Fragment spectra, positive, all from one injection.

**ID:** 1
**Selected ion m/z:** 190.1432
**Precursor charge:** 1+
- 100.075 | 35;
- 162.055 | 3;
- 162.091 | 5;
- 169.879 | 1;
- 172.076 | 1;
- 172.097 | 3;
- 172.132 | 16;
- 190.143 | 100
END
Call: Ranked ion formulas (unconfirmed): C9H20NO3+, score 0.93. Top candidate: [M+H]+ of C9H19NO3. Assuming C9H20NO3+: fragments: 172.132 C9H18NO2+, 100.075 C5H10NO+. Losses from the precursor: H2O to 172.132. Retention 50 s.

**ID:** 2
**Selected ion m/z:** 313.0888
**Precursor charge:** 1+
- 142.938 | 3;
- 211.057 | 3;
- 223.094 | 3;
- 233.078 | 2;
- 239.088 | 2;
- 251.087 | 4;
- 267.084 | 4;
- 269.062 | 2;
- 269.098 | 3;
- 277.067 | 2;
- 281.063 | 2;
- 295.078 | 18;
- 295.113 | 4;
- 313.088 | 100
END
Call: Likely formula C12H18O8 ([M+Na]+, ion C12H18NaO8+). Estimated probability 0.78. Retention 125 s.
Assigned peaks: 313.088: C12H18NaO8+ precursor | 295.078: C12H16NaO7+ (H2O lost) | 281.063: C11H14NaO7+ (CH4O lost) | 269.098: C11H18NaO6+ (CO2 lost) | 269.062: C10H14NaO7+ (C2H4O lost) | 267.084: C11H16NaO6+ (CH2O2 lost) | 251.087: C11H16NaO5+ (CH2O3 lost) | 239.088: C10H16NaO5+ (C2H2O3 lost) | 233.078: C11H14NaO4+ (CH4O4 lost) | 223.094: C10H16NaO4+ (C2H2O4 lost) | 211.057: C8H12NaO5+

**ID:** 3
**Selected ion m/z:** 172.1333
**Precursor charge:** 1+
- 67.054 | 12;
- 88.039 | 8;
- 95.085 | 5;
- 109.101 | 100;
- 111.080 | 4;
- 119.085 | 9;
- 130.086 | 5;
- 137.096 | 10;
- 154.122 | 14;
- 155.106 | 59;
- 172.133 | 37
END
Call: Likely formula C9H14O2 ([M+NH4]+, ion C9H18NO2+). Estimated probability 0.81. Retention 307 s.
Assigned peaks: 172.133: C9H18NO2+ precursor | 155.106: C9H15O2+ (NH3 lost) | 154.122: C9H16NO+ (H2O lost) | 137.096: C9H13O+ (H2O + NH3 lost) | 119.085: C9H11+ (2 H2O + NH3 lost) | 111.080: C7H11O+ (C2H7NO lost) | 109.101: C8H13+ (CH5NO2 lost) | 95.085: C7H11+ (C2H7NO2 lost) | 67.054: C5H7+

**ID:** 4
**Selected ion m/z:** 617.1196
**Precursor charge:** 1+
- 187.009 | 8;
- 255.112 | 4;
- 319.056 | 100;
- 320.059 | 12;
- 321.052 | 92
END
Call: Not annotated. Retention 492 s.

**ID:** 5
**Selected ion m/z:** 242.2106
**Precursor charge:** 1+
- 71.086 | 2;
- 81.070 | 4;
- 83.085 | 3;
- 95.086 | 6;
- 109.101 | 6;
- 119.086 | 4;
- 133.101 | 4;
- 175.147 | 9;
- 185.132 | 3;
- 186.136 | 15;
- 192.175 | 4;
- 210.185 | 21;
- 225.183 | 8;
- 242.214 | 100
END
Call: Losses from the precursor: NH3 to 225.183, CH4O to 210.185. Low-mass fragments fit 109.101 C8H13+, 95.086 C7H11+, 83.085 C6H11+. Retention 496 s.

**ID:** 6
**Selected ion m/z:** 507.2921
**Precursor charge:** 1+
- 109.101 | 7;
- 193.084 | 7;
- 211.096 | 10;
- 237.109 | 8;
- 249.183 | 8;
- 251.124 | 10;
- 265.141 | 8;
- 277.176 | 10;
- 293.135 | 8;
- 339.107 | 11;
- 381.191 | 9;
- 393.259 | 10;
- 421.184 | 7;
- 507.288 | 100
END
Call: Ion formula probably C26H44NaO8+. This scan alone may not settle the call. Estimated probability 0.81. Retention 546 s.
Assigned peaks: 507.288: C26H44NaO8+ precursor | 393.259: C21H38NaO5+ | 293.135: C14H22NaO5+ | 277.176: C15H26NaO3+ | 265.141: C15H21O4+ | 251.124: C12H20NaO4+ | 249.183: C16H25O2+ | 237.109: C11H18NaO4+ | 211.096: C11H15O4+ | 193.084: C11H13O3+ | 109.101: C8H13+

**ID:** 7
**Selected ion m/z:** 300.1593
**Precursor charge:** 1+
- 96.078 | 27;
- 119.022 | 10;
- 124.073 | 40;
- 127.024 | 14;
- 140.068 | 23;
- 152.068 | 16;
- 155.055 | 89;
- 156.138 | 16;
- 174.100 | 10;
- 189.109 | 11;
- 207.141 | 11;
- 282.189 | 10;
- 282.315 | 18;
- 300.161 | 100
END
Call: Not annotated. Retention 552 s.

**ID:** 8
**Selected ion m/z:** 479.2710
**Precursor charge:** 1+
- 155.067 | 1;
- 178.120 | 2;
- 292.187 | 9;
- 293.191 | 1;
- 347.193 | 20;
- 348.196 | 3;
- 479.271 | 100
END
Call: Likely formula C23H40N2O7 ([M+Na]+, ion C23H40N2NaO7+). Estimated probability 0.80. Retention 569 s.
Assigned peaks: 479.271: C23H40N2NaO7+ precursor | 347.193: C17H28N2NaO4+ | 292.187: C15H27NNaO3+ | 178.120: C9H17NNaO+ | 155.067: C6H12NaO3+

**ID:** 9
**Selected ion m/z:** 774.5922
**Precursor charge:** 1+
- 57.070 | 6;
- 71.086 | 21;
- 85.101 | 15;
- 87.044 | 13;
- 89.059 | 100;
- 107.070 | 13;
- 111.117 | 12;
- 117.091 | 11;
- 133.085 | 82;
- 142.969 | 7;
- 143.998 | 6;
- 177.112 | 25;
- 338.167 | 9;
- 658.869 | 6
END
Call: Tentatively CCCCCCCCCCCCCCCOCCOCCOCCOCCOCCOCCOCCOCCOCCOCCOCCOCCO or a related isomer (C39H80O13, [M+NH4]+). Estimated probability 0.54. Retention 651 s.
Chance of each structure for C39H80O13 [M+NH4]+: 54% CCCCCCCCCCCCCCCOCCOCCOCCOCCOCCOCCOCCOCCOCCOCCOCCOCCO | 46% other
Assigned peaks: 177.112: C8H17O4+ | 133.085: C6H13O3+ | 117.091: C6H13O2+ | 111.117: C8H15+ | 107.070: C4H11O3+ | 89.059: C4H9O2+ | 87.044: C4H7O2+ | 85.101: C6H13+ | 71.086: C5H11+ | 57.070: C4H9+

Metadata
Source given for the study: environmental samples
Mass spectrometer: LTQ Orbitrap Elite
Run details: material: sea spray aerosol on filter
Title: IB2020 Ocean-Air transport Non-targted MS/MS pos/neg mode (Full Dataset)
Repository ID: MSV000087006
